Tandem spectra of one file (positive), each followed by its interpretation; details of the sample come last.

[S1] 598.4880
57.070:686[C4H9+] 59.047:30 60.058:138 70.064:109 71.085:999[C5H11+] 73.081:35 85.104:94 88.865:49 89.058:187 97.063:84[C6H9O+] 97.096:105 97.126:24 99.119:184 103.075:125[C5H11O2+] 115.085:139 135.104:66 473.133:40
Interpretation: Tentatively CCCCCCCCCCCCCCCOCCOCCOCCOCCOCCOCCOCCOCCO or a related isomer (C31H64O9, [M+NH4]+). Class: Organooxygen compounds. This scan alone may not settle the call. Eluted at 28.6 min.
Chance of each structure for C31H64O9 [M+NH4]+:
- CCCCCCCCCCCCOCC(C)OCC(C)OCC(C)OCCOCCOCCOCCOCCO: 0.16
- CCCCCCCCCCCCCCCOCCOCCOCCOCCOCCOCCOCCOCCO: 0.10
- CCCCCCCCCCCCCOCC(C)OCC(C)OCCOCCOCCOCCOCCOCCO: 0.05
- other: 0.69

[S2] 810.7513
71.086:999[C5H11+] 82.072:599 83.082:299 83.903:88 95.086:548[C7H11+] 97.102:123[C7H13+] 102.972:88 183.174:161[C12H23O+] 523.471:126[C33H63O4+] 537.485:806[C34H65O4+]
Interpretation: Ion C50H100NO6+, likely [M+NH4]+ of C50H96O6; structure open. Eluted at 29.1 min.

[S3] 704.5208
55.055:814[C4H7+] 57.072:973 67.058:430 68.024:150 69.068:595 71.085:999[C5H11+] 81.069:642[C6H9+] 83.084:355[C6H11+] 85.064:108[C5H9O+] 85.100:270[C6H13+] 95.086:462[C7H11+] 95.950:59 97.101:963[C7H13+] 109.094:609 111.113:187 123.116:937[C9H15+] 135.111:41 149.130:352 151.154:246 282.275:356[C18H36NO+] 294.279:616[C19H36NO+] 299.262:112 321.137:82 417.315:210[C23H46O4P+] 563.500:200[C36H67O4+ (loss of C2H8NO4P)] 563.748:57 564.736:75 564.792:41 567.203:55
Interpretation: Likely the lipid PE 33:1 (C38H74NO8P, [M+H]+). Eluted at 29.3 min.

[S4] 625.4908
57.070:706[C4H9+] 59.048:609[C3H7O+] 59.075:490 71.083:112 73.066:166[C4H9O+] 85.102:280[C6H13+] 89.059:843[C4H9O2+] 99.115:311 115.086:999 123.119:250 133.103:145 294.277:36 334.143:65 434.865:219
Interpretation: Ion C33H69O10+, likely [M+H]+ of C33H68O10; structure open. This scan alone may not settle the call. Eluted at 28.6 min.
Chance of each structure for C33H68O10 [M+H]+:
- CCCCCCCCCCCCCCCOCCOCCOCCOCCOCCOCCOCCOCCOCCO: 0.30
- other: 0.70

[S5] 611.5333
70.066:307[C4H8N+] 87.089:61 114.055:23 115.085:999[C5H11N2O+] 116.068:117 125.090:36 133.098:48[C5H13N2O2+] 145.041:99 151.151:27 209.183:53 333.297:60[C19H41O4+] 352.280:59 357.900:64 369.304:45
Interpretation: Ion C36H71N2O5+, likely [M+H]+ of C36H70N2O5; structure open. This scan alone may not settle the call. Eluted at 29.0 min.

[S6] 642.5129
57.038:65 57.071:463[C4H9+] 59.048:104[C3H7O+] 71.086:937[C5H11+] 72.010:22 85.100:533[C6H13+] 85.970:22 89.060:999[C4H9O2+] 117.085:111 133.088:61 177.114:145
Interpretation: Ion C33H72NO10+, likely [M+NH4]+ of C33H68O10; structure open. Eluted at 28.6 min.
Chance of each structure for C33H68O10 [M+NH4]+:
- CCCCCCCCCCCCOCC(C)OCC(C)OCC(C)OCCOCCOCCOCCOCCOCCO: 0.15
- CCCCCCCCCCCCCOCC(C)OCC(C)OCCOCCOCCOCCOCCOCCOCCO: 0.06
- other: 0.79

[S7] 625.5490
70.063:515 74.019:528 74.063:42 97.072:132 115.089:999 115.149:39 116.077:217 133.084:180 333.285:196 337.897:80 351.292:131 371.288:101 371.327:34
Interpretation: The ion is C37H73N2O5+. This scan alone may not settle the call. Some main peaks are unassigned, so the spectrum may be mixed. Eluted at 29.3 min.

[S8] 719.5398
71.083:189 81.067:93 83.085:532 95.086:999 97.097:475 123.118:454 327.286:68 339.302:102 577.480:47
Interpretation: Tentative composition C39H77NO8P+. The selected precursor is its M+1 isotope peak. Eluted at 29.1 min.

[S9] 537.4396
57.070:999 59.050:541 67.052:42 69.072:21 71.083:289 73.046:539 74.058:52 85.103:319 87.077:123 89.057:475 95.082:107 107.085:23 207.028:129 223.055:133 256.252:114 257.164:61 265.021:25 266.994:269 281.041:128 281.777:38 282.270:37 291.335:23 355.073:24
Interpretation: Fragments with one fitting formula: 59.050 C3H7O+, 57.070 C4H9+. Eluted at 28.8 min.

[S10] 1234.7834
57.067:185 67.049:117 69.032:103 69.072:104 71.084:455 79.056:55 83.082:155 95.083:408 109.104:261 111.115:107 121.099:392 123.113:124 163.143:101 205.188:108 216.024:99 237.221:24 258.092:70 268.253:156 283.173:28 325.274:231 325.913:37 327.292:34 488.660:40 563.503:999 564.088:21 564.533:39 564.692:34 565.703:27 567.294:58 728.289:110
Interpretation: Fragments with one fitting formula: 111.115 C8H15+, 71.084 C5H11+. Eluted at 28.5 min.

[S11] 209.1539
67.054:999[C5H7+ (loss of C8H14O2)] 69.069:338[C5H9+ (loss of C8H12O2)] 81.069:727[C6H9+ (loss of C7H12O2)] 91.066:197 95.082:346 121.098:87 125.092:139 149.091:54
Interpretation: Tentative composition C13H21O2+. Eluted at 29.3 min.

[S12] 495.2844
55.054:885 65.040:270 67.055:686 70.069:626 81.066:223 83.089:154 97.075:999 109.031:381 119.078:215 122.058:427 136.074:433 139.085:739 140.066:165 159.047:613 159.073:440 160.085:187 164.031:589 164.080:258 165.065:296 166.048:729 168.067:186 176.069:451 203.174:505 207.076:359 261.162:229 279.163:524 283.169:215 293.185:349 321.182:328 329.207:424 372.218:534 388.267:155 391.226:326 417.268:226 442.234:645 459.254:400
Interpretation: Fragments with one fitting formula: 67.055 C5H7+, 65.040 C5H5+, 55.054 C4H7+. Eluted at 28.6 min.

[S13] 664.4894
57.071:763[C4H9+] 67.057:74 69.066:431 71.083:162 81.068:999 82.113:47 83.084:127[C6H11+] 85.060:67 85.101:192[C6H13+] 95.084:593[C7H11+] 109.100:808[C8H13+] 111.115:122[C8H15+] 123.115:139[C9H15+] 151.146:150[C11H19+] 172.808:48 195.954:75 211.198:163 239.230:55 254.229:637 268.266:145[C17H34NO+] 268.775:90 397.413:39 523.465:207 523.827:34
Interpretation: Tentative composition C35H71NO8P+. Eluted at 28.9 min.

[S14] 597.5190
55.054:503[C4H7+] 95.084:59[C7H11+] 97.073:229 115.084:999 117.043:55 158.080:492[C7H12NO3+] 305.254:42 355.295:235[C20H39N2O3+]
Interpretation: Ion C35H69N2O5+, likely [M+H]+ of C35H68N2O5; structure open. Class: Carboxylic acids and derivatives. This scan alone may not settle the call. Eluted at 29.9 min.
Chance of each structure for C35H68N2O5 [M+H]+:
- 5-amino-2-(9-decanoyloxyicosanoylamino)pentanoic acid, CCCCCCCCCCCC(CCCCCCCC(=O)NC(CCCN)C(=O)O)OC(=O)CCCCCCCCC: 0.19
- 5-amino-2-(7-icosanoyloxydecanoylamino)pentanoic acid, CCCCCCCCCCCCCCCCCCCC(=O)OC(CCC)CCCCCC(=O)NC(CCCN)C(=O)O: 0.10
- 5-amino-2-(9-undecanoyloxynonadecanoylamino)pentanoic acid, CCCCCCCCCCC(=O)OC(CCCCCCCCCC)CCCCCCCC(=O)NC(CCCN)C(=O)O: 0.07
- 5-amino-2-(7-nonadecanoyloxyundecanoylamino)pentanoic acid, CCCCCCCCCCCCCCCCCCC(=O)OC(CCCC)CCCCCC(=O)NC(CCCN)C(=O)O: 0.05
- 5-amino-2-(9-dodecanoyloxyoctadecanoylamino)pentanoic acid, CCCCCCCCCCCC(=O)OC(CCCCCCCCC)CCCCCCCC(=O)NC(CCCN)C(=O)O: 0.03
- other: 0.56

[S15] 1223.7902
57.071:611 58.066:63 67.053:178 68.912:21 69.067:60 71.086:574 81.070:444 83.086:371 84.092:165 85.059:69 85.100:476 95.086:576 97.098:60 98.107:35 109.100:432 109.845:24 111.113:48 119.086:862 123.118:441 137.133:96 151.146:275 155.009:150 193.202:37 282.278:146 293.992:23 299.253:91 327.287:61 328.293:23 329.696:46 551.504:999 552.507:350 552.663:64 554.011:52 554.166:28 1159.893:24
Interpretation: Fragments with one fitting formula: 137.133 C10H17+, 123.118 C9H15+, 85.100 C6H13+, 83.086 C6H11+, 71.086 C5H11+, 58.066 C3H8N+, 57.071 C4H9+. Eluted at 28.6 min.

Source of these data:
Organism: Streptomyces sp.
Acquired on: 6530A Q-TOF LC/MS
Preparation in this study: Bacterial extracts at 300 ng/uL, 2 uL injection, reverse phase C18 LC, positive electrospray ionization on an Agilent 6530A Q-TOF.
Latitude and longitude as deposited: 26.59 N, 102.03 W
Dataset: Mexican Actinobacterial Isolates
